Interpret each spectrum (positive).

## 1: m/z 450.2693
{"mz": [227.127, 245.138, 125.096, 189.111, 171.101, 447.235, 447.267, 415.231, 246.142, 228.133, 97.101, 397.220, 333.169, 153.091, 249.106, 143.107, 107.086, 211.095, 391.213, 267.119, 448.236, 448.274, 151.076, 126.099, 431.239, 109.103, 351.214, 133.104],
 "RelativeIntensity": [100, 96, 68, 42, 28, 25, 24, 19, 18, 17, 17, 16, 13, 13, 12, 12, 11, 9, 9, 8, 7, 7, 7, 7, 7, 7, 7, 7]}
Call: Best ion formula, uncertain: C21H40NO9+. Elutes at 4.9 min.
Peak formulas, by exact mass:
- 97.101 C7H13+
- 107.086 C8H11+
- 125.096 C8H13O+
- 143.107 C8H15O2+
- 151.076 C9H11O2+
- 153.091 C9H13O2+
- 171.101 C9H15O3+
- 189.111 C9H17O4+
- 211.095 C11H15O4+
- 227.127 C12H19O4+
- 245.138 C12H21O5+
- 333.169 C19H25O5+ loss of C2H15NO4
- 351.214 C20H31O5+ loss of CH9NO4
- 397.220 C21H33O7+ loss of 2 H2O + NH3
- 415.231 C21H35O8+ loss of H2O + NH3

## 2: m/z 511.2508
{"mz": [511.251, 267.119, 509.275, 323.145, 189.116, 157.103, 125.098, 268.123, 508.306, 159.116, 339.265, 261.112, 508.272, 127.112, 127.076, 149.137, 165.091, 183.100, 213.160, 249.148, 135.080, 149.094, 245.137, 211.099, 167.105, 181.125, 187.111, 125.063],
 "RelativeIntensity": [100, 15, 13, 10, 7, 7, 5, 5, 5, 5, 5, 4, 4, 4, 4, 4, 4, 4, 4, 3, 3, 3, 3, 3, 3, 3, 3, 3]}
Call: By mass alone: 159.116 C12H15+, 127.076 C7H11O2+. Elutes at 4.9 min.

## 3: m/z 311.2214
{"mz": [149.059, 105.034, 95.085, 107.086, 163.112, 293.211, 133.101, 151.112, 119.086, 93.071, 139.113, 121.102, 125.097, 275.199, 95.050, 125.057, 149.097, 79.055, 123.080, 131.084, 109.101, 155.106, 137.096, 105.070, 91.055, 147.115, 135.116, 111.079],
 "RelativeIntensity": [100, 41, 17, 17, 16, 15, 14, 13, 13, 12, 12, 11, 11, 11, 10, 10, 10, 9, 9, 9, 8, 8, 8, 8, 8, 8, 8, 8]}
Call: Composition C18H31O4+; not identified further. A better scan would help confirm this. Elutes at 4.9 min.
Peak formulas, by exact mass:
- 91.055 C7H7+
- 95.050 C6H7O+
- 95.085 C7H11+
- 105.034 C7H5O+
- 105.070 C8H9+
- 107.086 C8H11+
- 109.101 C8H13+
- 111.079 C7H11O+
- 119.086 C9H11+ loss of C9H20O4
- 123.080 C8H11O+ loss of C10H20O3
- 133.101 C10H13+ loss of C8H18O4
- 135.116 C10H15+ loss of C8H16O4
- 137.096 C9H13O+ loss of C9H18O3
- 139.113 C9H15O+ loss of C9H16O3
- 149.059 C9H9O2+ loss of C9H22O2
- 149.097 C10H13O+ loss of C8H18O3
- 151.112 C10H15O+ loss of C8H16O3
- 155.106 C9H15O2+ loss of C9H16O2
- 163.112 C11H15O+ loss of C7H16O3
- 275.199 C18H27O2+ loss of 2 H2O
- 293.211 C18H29O3+ loss of H2O

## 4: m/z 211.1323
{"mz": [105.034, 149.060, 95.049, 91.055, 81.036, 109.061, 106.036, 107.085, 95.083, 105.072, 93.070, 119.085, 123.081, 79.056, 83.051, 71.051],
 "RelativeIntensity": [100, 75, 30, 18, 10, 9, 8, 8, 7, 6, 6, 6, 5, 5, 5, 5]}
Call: Likely formula C12H18O3 ([M+H]+, ion C12H19O3+). Elutes at 5.0 min.
Peak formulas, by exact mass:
- 93.070 C7H9+ loss of C5H10O3
- 95.049 C6H7O+ loss of C6H12O2
- 105.034 C7H5O+ loss of C5H14O2
- 107.085 C8H11+ loss of C4H8O3
- 119.085 C9H11+ loss of C3H8O3
- 123.081 C8H11O+ loss of C4H8O2
- 149.060 C9H9O2+ loss of C3H10O

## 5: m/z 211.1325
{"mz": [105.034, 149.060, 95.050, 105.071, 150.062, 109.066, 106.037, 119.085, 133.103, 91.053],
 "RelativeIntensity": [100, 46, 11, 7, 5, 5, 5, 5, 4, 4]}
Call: Likely formula C12H18O3 ([M+H]+, ion C12H19O3+). A better scan would help confirm this. Elutes at 5.0 min.
Peak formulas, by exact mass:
- 105.034 C7H5O+ loss of C5H14O2
- 105.071 C8H9+ loss of C4H10O3
- 119.085 C9H11+ loss of C3H8O3
- 149.060 C9H9O2+ loss of C3H10O

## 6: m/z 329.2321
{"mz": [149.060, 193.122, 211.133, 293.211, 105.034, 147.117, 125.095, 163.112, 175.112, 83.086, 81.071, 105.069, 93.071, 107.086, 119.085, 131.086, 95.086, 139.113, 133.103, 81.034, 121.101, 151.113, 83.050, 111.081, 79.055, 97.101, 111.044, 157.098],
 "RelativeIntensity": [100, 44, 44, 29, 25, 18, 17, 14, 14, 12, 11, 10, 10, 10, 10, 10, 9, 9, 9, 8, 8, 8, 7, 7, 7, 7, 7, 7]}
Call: A weak lead: FA 18:2;O3, C18H32O5, [M+H]+. Elutes at 5.0 min.
Peak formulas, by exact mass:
- 81.034 C5H5O+
- 83.050 C5H7O+
- 83.086 C6H11+
- 95.086 C7H11+
- 97.101 C7H13+
- 105.034 C7H5O+
- 105.069 C8H9+
- 107.086 C8H11+
- 111.044 C6H7O2+
- 111.081 C7H11O+
- 119.085 C9H11+
- 121.101 C9H13+
- 125.095 C8H13O+
- 131.086 C10H11+ loss of C8H22O5
- 147.117 C11H15+ loss of C7H18O5
- 149.060 C9H9O2+ loss of C9H24O3
- 151.113 C10H15O+ loss of C8H18O4
- 163.112 C11H15O+ loss of C7H18O4
- 175.112 C12H15O+ loss of C6H18O4
- 211.133 C12H19O3+ loss of C6H14O2
- 293.211 C18H29O3+ loss of 2 H2O

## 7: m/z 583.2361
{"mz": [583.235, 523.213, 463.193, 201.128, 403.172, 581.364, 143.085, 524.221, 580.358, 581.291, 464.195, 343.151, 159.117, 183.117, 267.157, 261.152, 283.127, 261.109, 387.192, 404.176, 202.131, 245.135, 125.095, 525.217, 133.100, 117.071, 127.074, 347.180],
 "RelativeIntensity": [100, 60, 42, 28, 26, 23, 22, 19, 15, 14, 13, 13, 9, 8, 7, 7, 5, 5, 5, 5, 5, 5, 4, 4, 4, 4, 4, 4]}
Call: Best ion formula, uncertain: C26H40NaO13+. Elutes at 5.1 min.
Peak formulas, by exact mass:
- 117.071 C9H9+
- 125.095 C8H13O+
- 127.074 C7H11O2+
- 133.100 C10H13+
- 143.085 C11H11+
- 159.117 C12H15+
- 183.117 C14H15+
- 201.128 C14H17O+
- 245.135 C10H22NaO5+
- 261.109 C13H18NaO4+
- 267.157 C13H24NaO4+
- 343.151 C18H24NaO5+
- 347.180 C18H28NaO5+
- 403.172 C20H28NaO7+ loss of C6H12O6
- 523.213 C24H36NaO11+ loss of C2H4O2
- 524.221 C24H37NaO11+•
- 583.235 C26H40NaO13+ precursor

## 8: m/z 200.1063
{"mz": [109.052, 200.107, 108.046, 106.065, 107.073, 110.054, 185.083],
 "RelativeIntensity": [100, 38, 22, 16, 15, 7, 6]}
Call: [M+H]+ of C13H13NO; a weak lead is 3-(4-methylanilino)phenol, Cc1ccc(Nc2cccc(O)c2)cc1 or something close to it. Class: Benzene and substituted derivatives. Elutes at 5.1 min.
Peak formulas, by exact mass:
- 106.065 C7H8N+ loss of C6H6O
- 107.073 C7H9N+•
- 109.052 C6H7NO+•
- 200.107 C13H14NO+ precursor

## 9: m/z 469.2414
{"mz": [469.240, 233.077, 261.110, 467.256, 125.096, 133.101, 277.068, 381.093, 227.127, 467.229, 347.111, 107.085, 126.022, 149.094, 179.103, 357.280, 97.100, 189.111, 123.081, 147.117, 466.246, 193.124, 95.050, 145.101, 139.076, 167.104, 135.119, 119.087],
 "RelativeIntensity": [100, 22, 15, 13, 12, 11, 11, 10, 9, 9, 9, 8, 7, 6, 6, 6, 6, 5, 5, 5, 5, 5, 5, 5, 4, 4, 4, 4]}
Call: Best ion formula, uncertain: C22H38NaO9+. Elutes at 5.1 min.
Peak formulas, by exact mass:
- 95.050 C6H7O+
- 107.085 C8H11+
- 123.081 C8H11O+
- 125.096 C8H13O+
- 133.101 C10H13+
- 139.076 C8H11O2+
- 145.101 C11H13+
- 147.117 C11H15+
- 149.094 C8H14NaO+
- 167.104 C8H16NaO2+
- 179.103 C9H16NaO2+
- 189.111 C9H17O4+
- 227.127 C12H19O4+
- 233.077 C11H14NaO4+
- 261.110 C13H18NaO4+
- 469.240 C22H38NaO9+ precursor

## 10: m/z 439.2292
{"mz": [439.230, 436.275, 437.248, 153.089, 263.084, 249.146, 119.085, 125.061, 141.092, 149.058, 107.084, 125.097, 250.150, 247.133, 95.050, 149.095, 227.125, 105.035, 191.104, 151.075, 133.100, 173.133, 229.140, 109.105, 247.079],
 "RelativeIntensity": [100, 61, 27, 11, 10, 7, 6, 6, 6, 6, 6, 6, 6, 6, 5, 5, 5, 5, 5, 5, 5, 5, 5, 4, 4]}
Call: By mass alone: 173.133 C13H17+, 133.100 C10H13+, 119.085 C9H11+, 95.050 C6H7O+. Elutes at 5.2 min.

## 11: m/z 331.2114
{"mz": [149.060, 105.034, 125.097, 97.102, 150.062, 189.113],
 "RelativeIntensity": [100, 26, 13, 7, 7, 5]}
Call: Best ion formula, uncertain: C17H31O6+. This spectrum alone may not be enough to confirm it. Elutes at 5.3 min.
Peak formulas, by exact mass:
- 97.102 C7H13+
- 105.034 C7H5O+
- 149.060 C9H9O2+ loss of C8H22O4

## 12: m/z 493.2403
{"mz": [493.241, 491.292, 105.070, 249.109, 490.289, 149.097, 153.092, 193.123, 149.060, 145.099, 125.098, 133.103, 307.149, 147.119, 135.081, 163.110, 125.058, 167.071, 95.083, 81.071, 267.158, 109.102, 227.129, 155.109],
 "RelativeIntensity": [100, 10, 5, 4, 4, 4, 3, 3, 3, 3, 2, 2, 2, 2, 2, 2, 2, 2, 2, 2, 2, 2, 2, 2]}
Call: Best ion formula, uncertain: C24H38NaO9+. A better scan would help confirm this. Elutes at 5.3 min.

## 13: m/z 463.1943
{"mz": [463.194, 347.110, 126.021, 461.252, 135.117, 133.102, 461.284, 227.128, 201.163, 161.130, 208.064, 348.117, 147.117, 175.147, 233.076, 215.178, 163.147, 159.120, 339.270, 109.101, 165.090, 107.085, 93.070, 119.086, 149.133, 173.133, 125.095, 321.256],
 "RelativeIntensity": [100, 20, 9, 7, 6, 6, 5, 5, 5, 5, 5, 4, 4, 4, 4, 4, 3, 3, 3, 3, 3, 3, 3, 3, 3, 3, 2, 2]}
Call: Best ion formula, uncertain: C22H32NaO9+. A better scan would help confirm this. Elutes at 5.4 min.
Peak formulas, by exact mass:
- 93.070 C7H9+
- 107.085 C8H11+
- 109.101 C8H13+
- 119.086 C9H11+
- 125.095 C8H13O+
- 133.102 C10H13+
- 135.117 C10H15+
- 147.117 C11H15+
- 149.133 C11H17+
- 165.090 C10H13O2+
- 173.133 C13H17+
- 175.147 C13H19+
- 201.163 C15H21+
- 215.178 C16H23+
- 227.128 C12H19O4+
- 347.110 C16H20NaO7+ loss of C6H12O2
- 348.117 C16H21NaO7+•
- 463.194 C22H32NaO9+ precursor

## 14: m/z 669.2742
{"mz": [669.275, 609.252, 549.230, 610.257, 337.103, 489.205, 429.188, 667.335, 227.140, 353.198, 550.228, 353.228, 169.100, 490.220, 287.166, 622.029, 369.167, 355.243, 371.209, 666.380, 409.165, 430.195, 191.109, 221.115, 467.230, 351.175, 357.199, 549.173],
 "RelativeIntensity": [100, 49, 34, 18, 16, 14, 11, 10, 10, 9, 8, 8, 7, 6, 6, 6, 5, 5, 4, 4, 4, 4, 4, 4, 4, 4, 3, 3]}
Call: Likely formula C30H46O15 ([M+Na]+, ion C30H46NaO15+). A better scan would help confirm this. Elutes at 5.4 min.
Peak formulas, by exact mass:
- 169.100 C13H13+
- 221.115 C11H18NaO3+
- 227.140 C14H20NaO+
- 351.175 C26H23O+
- 353.228 C18H34NaO5+
- 369.167 C20H26NaO5+
- 409.165 C15H30NaO11+
- 429.188 C22H30NaO7+
- 467.230 C24H35O9+
- 550.228 C24H38O14+•
- 669.275 C30H46NaO15+ precursor

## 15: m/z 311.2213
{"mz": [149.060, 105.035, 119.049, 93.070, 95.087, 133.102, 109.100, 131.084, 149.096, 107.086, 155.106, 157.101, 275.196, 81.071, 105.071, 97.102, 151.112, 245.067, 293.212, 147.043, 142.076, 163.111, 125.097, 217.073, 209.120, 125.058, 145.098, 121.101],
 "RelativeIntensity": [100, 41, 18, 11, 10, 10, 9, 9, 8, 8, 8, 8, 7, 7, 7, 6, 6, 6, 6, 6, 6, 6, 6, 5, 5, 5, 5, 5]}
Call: Likely formula C18H30O4 ([M+H]+, ion C18H31O4+). A better scan would help confirm this. Elutes at 5.5 min.
Peak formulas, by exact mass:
- 93.070 C7H9+
- 107.086 C8H11+
- 109.100 C8H13+
- 119.049 C8H7O+ loss of C10H24O3
- 121.101 C9H13+ loss of C9H18O4
- 125.097 C8H13O+ loss of C10H18O3
- 131.084 C10H11+ loss of C8H20O4
- 147.043 C9H7O2+ loss of C9H24O2
- 149.060 C9H9O2+ loss of C9H22O2
- 149.096 C10H13O+ loss of C8H18O3
- 151.112 C10H15O+ loss of C8H16O3
- 155.106 C9H15O2+ loss of C9H16O2
- 157.101 C12H13+ loss of C6H18O4
- 163.111 C11H15O+ loss of C7H16O3
- 293.212 C18H29O3+ loss of H2O
Candidates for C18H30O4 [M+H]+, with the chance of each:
- Sterebin A, CC(=O)C=CC1C(C)(O)C(O)C(O)C2C(C)(C)CCCC21C (24%)
- none of these (76%)

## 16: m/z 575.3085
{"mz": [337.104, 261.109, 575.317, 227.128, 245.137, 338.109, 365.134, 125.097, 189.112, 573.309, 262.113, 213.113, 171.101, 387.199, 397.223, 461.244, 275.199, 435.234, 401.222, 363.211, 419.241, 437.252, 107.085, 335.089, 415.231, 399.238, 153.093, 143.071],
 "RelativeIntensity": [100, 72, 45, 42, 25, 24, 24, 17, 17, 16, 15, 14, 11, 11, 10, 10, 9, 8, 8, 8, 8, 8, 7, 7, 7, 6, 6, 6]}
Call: Best ion formula, uncertain: C28H47O12+. A better scan would help confirm this. Much of the strong signal is not assigned to this ion. Elutes at 5.5 min.

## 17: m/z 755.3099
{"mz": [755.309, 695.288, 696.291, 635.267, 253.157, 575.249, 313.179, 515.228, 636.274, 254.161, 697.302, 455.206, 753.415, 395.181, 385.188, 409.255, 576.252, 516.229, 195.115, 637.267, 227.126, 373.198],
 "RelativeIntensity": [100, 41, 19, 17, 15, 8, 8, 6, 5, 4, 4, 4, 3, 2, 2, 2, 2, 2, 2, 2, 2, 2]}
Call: Best ion formula, uncertain: C34H52NaO17+. Elutes at 5.5 min.
Peak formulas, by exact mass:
- 455.206 C24H32NaO7+
- 515.228 C19H40NaO14+
- 695.288 C32H48NaO15+ loss of C2H4O2
- 755.309 C34H52NaO17+ precursor

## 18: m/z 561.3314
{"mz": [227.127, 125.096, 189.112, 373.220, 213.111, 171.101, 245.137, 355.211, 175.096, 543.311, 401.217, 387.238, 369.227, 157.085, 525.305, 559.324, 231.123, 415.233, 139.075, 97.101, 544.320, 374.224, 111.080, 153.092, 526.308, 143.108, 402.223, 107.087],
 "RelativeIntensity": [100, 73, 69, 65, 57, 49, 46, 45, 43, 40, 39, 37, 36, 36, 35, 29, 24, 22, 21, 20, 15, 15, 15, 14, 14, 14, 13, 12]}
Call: By mass alone: 153.092 C9H13O2+, 125.096 C8H13O+, 97.101 C7H13+. Elutes at 5.5 min.

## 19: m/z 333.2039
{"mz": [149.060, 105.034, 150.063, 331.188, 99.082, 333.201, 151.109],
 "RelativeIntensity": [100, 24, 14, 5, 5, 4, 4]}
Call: Best ion formula, uncertain: C20H29O4+. A better scan would help confirm this. Elutes at 5.6 min.
Peak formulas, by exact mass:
- 105.034 C7H5O+
- 149.060 C9H9O2+ loss of C11H20O2

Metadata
Source: Homo sapiens
MS platform: maXis
Preparation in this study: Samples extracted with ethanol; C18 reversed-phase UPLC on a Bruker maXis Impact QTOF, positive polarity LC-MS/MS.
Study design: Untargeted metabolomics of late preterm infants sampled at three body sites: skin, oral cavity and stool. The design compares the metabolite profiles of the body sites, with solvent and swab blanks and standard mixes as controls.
Material: feces
Method: C18 RP-UPLC maXis Impact positive mode
Clinical group: healthy late preterm infant
Accession: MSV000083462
